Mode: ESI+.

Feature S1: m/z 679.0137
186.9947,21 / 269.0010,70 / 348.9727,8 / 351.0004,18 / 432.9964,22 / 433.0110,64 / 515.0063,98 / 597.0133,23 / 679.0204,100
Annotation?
Reads as salt cluster ion (C16H24O16Na9+). RT 0.4 min.

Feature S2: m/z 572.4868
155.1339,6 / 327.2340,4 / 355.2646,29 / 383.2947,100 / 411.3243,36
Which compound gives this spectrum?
The ion is C33H66NO6+. This scan alone may not settle the call. Much of the strong signal is not assigned to this ion. RT 0.2 min.

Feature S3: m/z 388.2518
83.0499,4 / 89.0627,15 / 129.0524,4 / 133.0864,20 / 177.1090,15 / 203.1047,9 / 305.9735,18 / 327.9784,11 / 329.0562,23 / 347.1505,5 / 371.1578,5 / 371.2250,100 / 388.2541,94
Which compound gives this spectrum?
Mass differences fit NH3 to 371.2250. Fragments with one fitting formula: 133.0864 C6H13O3+. RT 0.4 min.

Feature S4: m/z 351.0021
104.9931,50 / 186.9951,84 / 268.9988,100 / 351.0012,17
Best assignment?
Reads as salt cluster ion (C8H12O8Na5+). RT 0.4 min.

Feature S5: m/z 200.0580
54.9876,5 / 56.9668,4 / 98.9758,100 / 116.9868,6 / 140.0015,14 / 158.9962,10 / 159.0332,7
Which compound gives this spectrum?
Reads as calcium adduct ion (CaC7H14NO3+). RT 0.2 min.

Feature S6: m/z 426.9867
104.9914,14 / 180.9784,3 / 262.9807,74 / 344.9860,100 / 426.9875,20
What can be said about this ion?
Reads as inorganic or metal-containing ion. RT 0.4 min.

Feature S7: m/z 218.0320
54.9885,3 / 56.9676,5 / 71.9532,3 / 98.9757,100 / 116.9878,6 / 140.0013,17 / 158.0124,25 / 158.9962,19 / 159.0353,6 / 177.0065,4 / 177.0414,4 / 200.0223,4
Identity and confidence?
Reads as calcium adduct ion (CaC6H12NO5+). RT 0.1 min.

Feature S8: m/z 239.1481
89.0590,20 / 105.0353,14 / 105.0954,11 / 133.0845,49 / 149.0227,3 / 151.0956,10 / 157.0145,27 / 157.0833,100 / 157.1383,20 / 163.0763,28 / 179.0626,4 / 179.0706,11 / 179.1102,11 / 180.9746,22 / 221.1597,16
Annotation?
Tentative composition C10H23O6+. This spectrum alone may not be enough to confirm it. RT 0.4 min.

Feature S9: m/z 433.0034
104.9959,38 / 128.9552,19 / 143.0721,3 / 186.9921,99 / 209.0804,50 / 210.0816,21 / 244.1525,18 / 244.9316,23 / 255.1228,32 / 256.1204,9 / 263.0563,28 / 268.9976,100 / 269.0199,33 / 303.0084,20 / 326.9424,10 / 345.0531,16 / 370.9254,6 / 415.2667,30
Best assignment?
Reads as salt cluster ion (C10H15O10Na6+). This scan alone may not settle the call. RT 0.4 min.

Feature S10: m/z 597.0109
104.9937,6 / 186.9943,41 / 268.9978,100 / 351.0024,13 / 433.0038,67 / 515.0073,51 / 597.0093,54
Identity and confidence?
Reads as salt cluster ion (C14H21O14Na8+). RT 0.4 min.

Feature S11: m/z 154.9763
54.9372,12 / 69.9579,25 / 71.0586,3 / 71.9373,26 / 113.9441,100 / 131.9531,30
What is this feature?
Reads as inorganic or metal-containing ion. RT 0.3 min.

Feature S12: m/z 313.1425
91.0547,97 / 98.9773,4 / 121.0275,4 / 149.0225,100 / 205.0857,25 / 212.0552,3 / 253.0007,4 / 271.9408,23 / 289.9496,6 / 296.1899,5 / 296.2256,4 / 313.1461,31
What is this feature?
Likely Benzyl butyl phthalate, CCCCOC(=O)c1ccccc1C(=O)OCc1ccccc1 or a close isomer (C19H20O4, [M+H]+). This scan alone may not settle the call. RT 0.2 min.
Ranked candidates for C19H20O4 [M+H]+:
  0.80 Benzyl butyl phthalate, CCCCOC(=O)c1ccccc1C(=O)OCc1ccccc1
  0.20 other
Peak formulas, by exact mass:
  313.1461 = C19H21O4+ (precursor)
  205.0857 = C12H13O3+
  149.0225 = C8H5O3+
  91.0547 = C7H7+

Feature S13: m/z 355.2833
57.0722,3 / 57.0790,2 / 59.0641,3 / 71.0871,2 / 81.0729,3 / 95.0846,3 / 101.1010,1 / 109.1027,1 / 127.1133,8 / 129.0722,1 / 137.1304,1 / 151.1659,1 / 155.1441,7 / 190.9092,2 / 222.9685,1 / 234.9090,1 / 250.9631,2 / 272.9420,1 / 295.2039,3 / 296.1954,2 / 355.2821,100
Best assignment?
The ion is C21H39O4+. RT 0.1 min.

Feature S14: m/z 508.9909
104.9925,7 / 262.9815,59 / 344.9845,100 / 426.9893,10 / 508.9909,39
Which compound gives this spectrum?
Reads as inorganic or metal-containing ion. RT 0.4 min.

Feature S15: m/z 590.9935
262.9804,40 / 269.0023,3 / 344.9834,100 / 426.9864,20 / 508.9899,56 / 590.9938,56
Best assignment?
Reads as inorganic or metal-containing ion. RT 0.4 min.

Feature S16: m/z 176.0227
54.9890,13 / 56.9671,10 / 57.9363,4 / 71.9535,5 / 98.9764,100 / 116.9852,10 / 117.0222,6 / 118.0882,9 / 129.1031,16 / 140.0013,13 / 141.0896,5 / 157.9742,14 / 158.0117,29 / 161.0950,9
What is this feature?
Reads as calcium adduct ion (CaC4H10NO4+). RT 0.2 min.

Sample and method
Method: positive mode
Material: lipid standards
Run type: standard
Title: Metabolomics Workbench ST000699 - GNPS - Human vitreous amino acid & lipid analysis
